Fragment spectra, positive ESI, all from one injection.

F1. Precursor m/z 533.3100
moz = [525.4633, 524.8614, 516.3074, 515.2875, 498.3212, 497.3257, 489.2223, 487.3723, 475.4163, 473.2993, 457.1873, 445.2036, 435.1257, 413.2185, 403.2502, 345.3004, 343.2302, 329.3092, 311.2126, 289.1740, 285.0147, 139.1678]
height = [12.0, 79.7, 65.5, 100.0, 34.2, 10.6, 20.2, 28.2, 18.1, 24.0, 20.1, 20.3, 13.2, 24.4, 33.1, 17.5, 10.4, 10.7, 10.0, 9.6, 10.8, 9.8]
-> Ion formula probably C30H45O8+. Much of the strong signal is not assigned to this ion. It comes off at 2.1 min.

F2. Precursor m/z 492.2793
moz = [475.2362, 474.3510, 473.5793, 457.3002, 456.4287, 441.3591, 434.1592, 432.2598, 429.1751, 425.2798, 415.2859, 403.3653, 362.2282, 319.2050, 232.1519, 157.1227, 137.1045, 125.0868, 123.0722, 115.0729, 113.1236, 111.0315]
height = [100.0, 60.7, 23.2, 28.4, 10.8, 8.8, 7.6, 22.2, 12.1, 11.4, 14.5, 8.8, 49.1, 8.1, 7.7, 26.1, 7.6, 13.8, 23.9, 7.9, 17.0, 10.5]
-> Composition C23H42NO10+; not identified further. This scan alone may not settle the call. Much of the strong signal is not assigned to this ion. It comes off at 2.2 min.

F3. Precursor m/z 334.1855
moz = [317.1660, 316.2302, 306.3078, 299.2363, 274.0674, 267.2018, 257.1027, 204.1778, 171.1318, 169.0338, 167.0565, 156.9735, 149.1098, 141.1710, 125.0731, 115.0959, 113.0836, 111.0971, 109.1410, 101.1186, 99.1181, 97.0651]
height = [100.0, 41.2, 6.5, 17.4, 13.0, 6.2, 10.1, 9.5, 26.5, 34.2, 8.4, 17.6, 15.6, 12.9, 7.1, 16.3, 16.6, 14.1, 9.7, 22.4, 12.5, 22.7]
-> Small ions: 167.0565 C6H7N4O2+, 97.0651 C6H9O+. It comes off at 0.5 min.

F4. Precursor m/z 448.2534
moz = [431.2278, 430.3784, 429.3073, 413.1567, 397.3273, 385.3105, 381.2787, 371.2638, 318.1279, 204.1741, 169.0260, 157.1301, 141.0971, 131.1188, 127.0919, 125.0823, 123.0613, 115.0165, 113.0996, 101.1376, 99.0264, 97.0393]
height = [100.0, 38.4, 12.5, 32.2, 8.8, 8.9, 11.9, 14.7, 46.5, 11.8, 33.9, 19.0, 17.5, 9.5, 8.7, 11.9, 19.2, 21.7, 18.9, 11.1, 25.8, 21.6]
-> Mass differences fit NH3 to 431.2278. Small ions: 125.0823 C5H9N4+, 97.0393 C4H5N2O+. It comes off at 1.8 min.

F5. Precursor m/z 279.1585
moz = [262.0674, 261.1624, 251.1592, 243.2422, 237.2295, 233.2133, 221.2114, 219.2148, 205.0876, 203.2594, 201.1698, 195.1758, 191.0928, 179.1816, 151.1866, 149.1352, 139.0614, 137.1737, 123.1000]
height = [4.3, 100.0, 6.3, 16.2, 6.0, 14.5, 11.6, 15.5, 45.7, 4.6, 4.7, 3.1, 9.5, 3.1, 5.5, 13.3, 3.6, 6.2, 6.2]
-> Composition C16H23O4+; not identified further. This scan alone may not settle the call. Much of the strong signal is not assigned to this ion. It comes off at 1.5 min.

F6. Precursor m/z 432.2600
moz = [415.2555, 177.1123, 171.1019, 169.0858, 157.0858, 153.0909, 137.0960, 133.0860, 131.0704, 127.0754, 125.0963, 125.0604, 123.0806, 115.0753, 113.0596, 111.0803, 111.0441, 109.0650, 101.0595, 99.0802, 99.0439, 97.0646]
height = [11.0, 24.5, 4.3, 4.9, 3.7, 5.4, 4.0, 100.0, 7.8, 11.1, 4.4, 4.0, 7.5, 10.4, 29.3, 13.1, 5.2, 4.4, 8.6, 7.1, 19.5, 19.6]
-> Small ions: 133.0860 C6H13O3+, 131.0704 C6H11O3+, 127.0754 C7H11O2+, 123.0806 C8H11O+, 115.0753 C6H11O2+, 113.0596 C6H9O2+, 111.0803 C7H11O+, 111.0441 C6H7O2+, 101.0595 C5H9O2+, 99.0802 C6H11O+, 99.0439 C5H7O2+, 97.0646 C6H9O+. Formula candidates: C21H38NO8+ 0.26. It comes off at 2.5 min.

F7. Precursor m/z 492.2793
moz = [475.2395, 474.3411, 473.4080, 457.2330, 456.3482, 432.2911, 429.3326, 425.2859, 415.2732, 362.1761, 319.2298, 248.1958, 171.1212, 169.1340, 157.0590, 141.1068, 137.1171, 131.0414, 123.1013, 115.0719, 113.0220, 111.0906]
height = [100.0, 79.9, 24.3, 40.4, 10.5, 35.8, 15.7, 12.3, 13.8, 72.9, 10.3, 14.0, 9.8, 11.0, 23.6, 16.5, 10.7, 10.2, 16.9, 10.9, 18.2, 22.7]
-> Composition C23H42NO10+; not identified further. This scan alone may not settle the call. Much of the strong signal is not assigned to this ion. It comes off at 1.6 min.

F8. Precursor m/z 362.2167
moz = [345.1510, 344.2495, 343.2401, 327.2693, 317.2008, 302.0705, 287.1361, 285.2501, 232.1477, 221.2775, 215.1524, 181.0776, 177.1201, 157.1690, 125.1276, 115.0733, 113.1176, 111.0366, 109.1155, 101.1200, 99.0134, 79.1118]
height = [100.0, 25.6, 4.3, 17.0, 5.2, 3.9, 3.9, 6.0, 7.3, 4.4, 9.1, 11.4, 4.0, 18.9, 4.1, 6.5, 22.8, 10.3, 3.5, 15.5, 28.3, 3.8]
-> Composition C17H32NO7+; not identified further. This scan alone may not settle the call. Much of the strong signal is not assigned to this ion. It comes off at 2.4 min.

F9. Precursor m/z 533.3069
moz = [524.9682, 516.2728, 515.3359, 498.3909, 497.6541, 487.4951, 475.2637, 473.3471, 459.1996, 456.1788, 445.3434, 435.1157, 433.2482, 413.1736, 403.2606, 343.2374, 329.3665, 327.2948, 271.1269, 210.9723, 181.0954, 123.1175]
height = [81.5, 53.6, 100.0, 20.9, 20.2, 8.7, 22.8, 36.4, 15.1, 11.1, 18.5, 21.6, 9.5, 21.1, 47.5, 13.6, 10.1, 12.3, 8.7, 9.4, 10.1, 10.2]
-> Ion formula probably C28H46NaO8+. This scan alone may not settle the call. Much of the strong signal is not assigned to this ion. It comes off at 1.7 min.

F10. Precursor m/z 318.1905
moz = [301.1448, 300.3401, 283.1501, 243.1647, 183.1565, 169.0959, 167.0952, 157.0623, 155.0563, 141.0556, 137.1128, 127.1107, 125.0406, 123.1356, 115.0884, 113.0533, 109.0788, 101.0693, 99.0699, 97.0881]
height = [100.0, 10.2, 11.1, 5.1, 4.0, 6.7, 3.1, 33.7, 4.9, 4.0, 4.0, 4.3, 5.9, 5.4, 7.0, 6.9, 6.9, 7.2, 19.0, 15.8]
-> Composition C15H28NO6+; not identified further. This scan alone may not settle the call. Much of the strong signal is not assigned to this ion. It comes off at 2.0 min.

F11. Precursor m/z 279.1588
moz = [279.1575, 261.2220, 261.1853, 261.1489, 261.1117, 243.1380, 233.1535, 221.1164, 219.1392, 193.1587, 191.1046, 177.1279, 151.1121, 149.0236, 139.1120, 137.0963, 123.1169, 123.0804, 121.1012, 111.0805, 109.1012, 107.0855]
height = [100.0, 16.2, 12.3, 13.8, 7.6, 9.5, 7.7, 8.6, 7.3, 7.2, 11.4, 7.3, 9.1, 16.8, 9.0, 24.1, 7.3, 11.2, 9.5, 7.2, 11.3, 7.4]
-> Likely formula C16H22O4 ([M+H]+, ion C16H23O4+). It comes off at 2.1 min.
Possible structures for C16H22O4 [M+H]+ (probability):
- Dibutyl phthalate, CCCCOC(=O)c1ccccc1C(=O)OCCCC: 0.10
- something else: 0.90
Assigned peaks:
- 107.0855 C8H11+ (loss of C8H12O4)
- 109.1012 C8H13+ (loss of C8H10O4)
- 111.0805 C7H11O+ (loss of C9H12O3)
- 121.1012 C9H13+ (loss of C7H10O4)
- 123.0804 C8H11O+ (loss of C8H12O3)
- 123.1169 C9H15+ (loss of C7H8O4)
- 137.0963 C9H13O+ (loss of C7H10O3)
- 139.1120 C9H15O+ (loss of C7H8O3)
- 149.0236 C8H5O3+ (loss of C8H18O)
- 151.1121 C10H15O+ (loss of C6H8O3)
- 177.1279 C12H17O+ (loss of C4H6O3)
- 193.1587 C13H21O+ (loss of C3H2O3)
- 221.1164 C13H17O3+ (loss of C3H6O)
- 233.1535 C15H21O2+ (loss of CH2O2)
- 243.1380 C16H19O2+ (loss of 2 H2O)
- 261.1489 C16H21O3+ (loss of H2O)
- 279.1575 precursor

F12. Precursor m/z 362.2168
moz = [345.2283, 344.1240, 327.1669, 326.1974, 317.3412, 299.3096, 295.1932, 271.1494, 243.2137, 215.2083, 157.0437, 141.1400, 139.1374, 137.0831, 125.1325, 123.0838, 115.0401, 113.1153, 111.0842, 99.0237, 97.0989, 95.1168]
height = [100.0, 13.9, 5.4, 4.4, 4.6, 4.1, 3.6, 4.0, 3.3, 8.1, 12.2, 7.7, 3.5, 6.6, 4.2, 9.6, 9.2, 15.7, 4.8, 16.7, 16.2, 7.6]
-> Ion formula probably C17H32NO7+. The call may need more than this one scan. Much of the strong signal is not assigned to this ion. It comes off at 1.1 min.

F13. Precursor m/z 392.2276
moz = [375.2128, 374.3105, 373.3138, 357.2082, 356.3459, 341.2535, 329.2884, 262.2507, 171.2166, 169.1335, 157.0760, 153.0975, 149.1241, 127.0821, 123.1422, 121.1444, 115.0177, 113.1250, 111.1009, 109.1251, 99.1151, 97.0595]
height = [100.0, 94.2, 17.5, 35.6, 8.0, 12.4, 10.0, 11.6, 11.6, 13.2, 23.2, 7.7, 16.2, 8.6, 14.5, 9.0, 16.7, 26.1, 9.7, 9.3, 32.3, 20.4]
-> Small ions: 169.1335 C9H17N2O+, 157.0760 C10H9N2+. It comes off at 1.9 min.

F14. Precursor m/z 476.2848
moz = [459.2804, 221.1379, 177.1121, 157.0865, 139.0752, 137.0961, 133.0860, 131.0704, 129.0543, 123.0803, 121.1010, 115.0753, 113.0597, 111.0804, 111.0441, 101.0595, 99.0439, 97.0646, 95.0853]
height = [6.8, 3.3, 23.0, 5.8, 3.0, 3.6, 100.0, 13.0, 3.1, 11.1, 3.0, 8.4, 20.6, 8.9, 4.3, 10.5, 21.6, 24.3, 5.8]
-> Ion formula probably C23H42NO9+. It comes off at 2.5 min.
Assigned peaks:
- 95.0853 C7H11+
- 97.0646 C6H9O+
- 99.0439 C5H7O2+
- 101.0595 C5H9O2+
- 111.0441 C6H7O2+
- 111.0804 C7H11O+
- 113.0597 C6H9O2+
- 115.0753 C6H11O2+
- 123.0803 C8H11O+
- 131.0704 C6H11O3+
- 133.0860 C6H13O3+
- 157.0865 C8H13O3+
- 177.1121 C8H17O4+

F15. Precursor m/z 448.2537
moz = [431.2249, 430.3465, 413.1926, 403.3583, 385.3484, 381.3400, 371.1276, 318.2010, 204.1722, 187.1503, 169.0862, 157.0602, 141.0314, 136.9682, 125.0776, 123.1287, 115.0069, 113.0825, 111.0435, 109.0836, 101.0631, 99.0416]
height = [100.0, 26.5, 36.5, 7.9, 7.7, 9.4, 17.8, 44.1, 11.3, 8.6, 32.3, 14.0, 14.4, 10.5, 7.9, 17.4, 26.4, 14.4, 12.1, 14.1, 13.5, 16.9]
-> Small ions: 169.0862 C9H13O3+, 157.0602 C6H9N2O3+, 113.0825 C4H9N4+. It comes off at 1.2 min.

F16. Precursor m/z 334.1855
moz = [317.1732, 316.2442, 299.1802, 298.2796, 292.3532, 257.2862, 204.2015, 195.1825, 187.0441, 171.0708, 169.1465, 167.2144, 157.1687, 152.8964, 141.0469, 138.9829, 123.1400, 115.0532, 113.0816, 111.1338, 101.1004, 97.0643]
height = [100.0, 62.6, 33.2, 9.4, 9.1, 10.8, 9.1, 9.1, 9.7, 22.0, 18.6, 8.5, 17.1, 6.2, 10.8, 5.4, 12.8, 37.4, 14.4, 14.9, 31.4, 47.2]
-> Ion formula probably C15H28NO7+. The call may need more than this one scan. Much of the strong signal is not assigned to this ion. It comes off at 2.2 min.

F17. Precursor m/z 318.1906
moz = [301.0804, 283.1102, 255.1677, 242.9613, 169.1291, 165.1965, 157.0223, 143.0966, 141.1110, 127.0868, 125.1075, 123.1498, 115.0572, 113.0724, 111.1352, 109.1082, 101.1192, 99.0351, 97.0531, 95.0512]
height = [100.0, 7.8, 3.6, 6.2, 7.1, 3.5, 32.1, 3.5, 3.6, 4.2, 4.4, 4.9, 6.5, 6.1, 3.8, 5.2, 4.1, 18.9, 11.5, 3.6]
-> Composition C15H28NO6+; not identified further. This scan alone may not settle the call. Much of the strong signal is not assigned to this ion. It comes off at 0.5 min.

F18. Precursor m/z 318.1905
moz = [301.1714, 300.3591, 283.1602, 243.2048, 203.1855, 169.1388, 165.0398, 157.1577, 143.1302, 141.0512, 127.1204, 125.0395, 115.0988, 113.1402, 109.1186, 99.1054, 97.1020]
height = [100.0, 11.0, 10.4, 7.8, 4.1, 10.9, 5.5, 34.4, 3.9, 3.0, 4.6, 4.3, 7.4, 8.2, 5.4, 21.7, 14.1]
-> Composition C15H28NO6+; not identified further. This scan alone may not settle the call. Much of the strong signal is not assigned to this ion. It comes off at 1.1 min.

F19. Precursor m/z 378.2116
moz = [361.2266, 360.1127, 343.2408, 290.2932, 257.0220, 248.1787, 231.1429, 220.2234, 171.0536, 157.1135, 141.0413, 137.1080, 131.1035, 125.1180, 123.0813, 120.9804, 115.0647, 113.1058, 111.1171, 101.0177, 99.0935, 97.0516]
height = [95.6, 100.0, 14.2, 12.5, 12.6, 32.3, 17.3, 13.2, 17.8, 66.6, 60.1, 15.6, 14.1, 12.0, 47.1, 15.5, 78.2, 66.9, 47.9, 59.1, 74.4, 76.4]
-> Small ions: 137.1080 C8H13N2+, 111.1171 C8H15+. It comes off at 1.1 min.

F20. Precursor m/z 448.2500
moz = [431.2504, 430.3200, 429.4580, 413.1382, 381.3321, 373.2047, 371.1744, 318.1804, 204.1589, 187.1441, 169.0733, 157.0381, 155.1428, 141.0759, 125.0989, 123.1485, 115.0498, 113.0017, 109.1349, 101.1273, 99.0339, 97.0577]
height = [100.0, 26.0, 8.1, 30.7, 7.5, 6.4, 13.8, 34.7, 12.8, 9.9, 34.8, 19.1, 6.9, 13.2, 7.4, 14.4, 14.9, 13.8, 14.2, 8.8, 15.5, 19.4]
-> Small ions: 155.1428 C10H19O+, 115.0498 C4H7N2O2+. It comes off at 0.8 min.

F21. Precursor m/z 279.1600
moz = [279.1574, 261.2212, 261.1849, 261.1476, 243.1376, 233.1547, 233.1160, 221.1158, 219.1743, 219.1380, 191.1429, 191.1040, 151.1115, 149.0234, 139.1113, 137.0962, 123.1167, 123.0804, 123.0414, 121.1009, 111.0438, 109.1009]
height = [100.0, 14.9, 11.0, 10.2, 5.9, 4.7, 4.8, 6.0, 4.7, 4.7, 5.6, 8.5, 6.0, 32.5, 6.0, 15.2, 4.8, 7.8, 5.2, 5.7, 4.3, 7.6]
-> Likely formula C16H22O4 ([M+H]+, ion C16H23O4+). Likely class: Benzene and substituted derivatives. It comes off at 2.6 min.
Possible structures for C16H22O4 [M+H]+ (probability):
- Dibutyl phthalate, CCCCOC(=O)c1ccccc1C(=O)OCCCC: 0.30
- Diisobutyl phthalate, CC(C)COC(=O)c1ccccc1C(=O)OCC(C)C: 0.07
- MEHP, CCCCC(CC)COC(=O)c1ccccc1C(=O)O: 0.06
- Octyl hydrogen phthalate, CCCCCCCCOC(=O)c1ccccc1C(=O)O: 0.05
- something else: 0.52
Assigned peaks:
- 109.1009 C8H13+ (loss of C8H10O4)
- 111.0438 C6H7O2+ (loss of C10H16O2)
- 121.1009 C9H13+ (loss of C7H10O4)
- 123.0804 C8H11O+ (loss of C8H12O3)
- 123.1167 C9H15+ (loss of C7H8O4)
- 137.0962 C9H13O+ (loss of C7H10O3)
- 139.1113 C9H15O+ (loss of C7H8O3)
- 149.0234 C8H5O3+ (loss of C8H18O)
- 151.1115 C10H15O+ (loss of C6H8O3)
- 191.1429 C13H19O+ (loss of C3H4O3)
- 219.1380 C14H19O2+ (loss of C2H4O2)
- 243.1376 C16H19O2+ (loss of 2 H2O)
- 261.1476 C16H21O3+ (loss of H2O)
- 279.1574 precursor

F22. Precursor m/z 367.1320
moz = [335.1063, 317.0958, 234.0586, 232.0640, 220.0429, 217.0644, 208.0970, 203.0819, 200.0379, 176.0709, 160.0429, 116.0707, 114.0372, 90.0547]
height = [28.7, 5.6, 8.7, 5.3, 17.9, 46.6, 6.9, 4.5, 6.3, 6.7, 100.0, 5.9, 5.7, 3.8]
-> Likely COC(=O)C(NC(=O)Cc1ccccc1)C1NC(C(=O)O)C(C)(C)S1 (C17H22N2O5S, [M+H]+). Likely class: Carboxylic acids and derivatives. It comes off at 2.3 min.
Possible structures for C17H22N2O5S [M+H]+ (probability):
- COC(=O)C(NC(=O)Cc1ccccc1)C1NC(C(=O)O)C(C)(C)S1: 0.72
- something else: 0.28
Assigned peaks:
- 114.0372 C5H8NS+
- 116.0707 C5H10NO2+
- 160.0429 C6H10NO2S+
- 176.0709 C10H10NO2+ (loss of C7H13NO3S)
- 200.0379 C8H10NO3S+ (loss of C9H13NO2)
- 203.0819 C11H11N2O2+ (loss of C6H12O3S)
- 208.0970 C11H14NO3+ (loss of C6H9NO2S)
- 220.0429 C11H10NO2S+ (loss of C6H13NO3)
- 232.0640 C9H14NO4S+ (loss of C8H9NO)
- 234.0586 C12H12NO2S+ (loss of C5H11NO3)
- 317.0958 C16H17N2O3S+ (loss of CH6O2)
- 335.1063 C16H19N2O4S+ (loss of CH4O)

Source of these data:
Source: Homo sapiens
Mass spectrometer: LTQ Orbitrap Velos
Study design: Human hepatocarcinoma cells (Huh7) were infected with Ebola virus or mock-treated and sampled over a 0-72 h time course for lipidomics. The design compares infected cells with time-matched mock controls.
Sample: treatment: Ebola virus infection; method: lipidomics LC-MS/MS positive mode, LTQ Orbitrap Velos; extract: chloroform/methanol lipid phase (MPLEx); time: 24 h; material: hepatocarcinoma cell line cells
Dataset: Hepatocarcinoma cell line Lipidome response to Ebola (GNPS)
Keywords: omics, lipidomics, Ebola
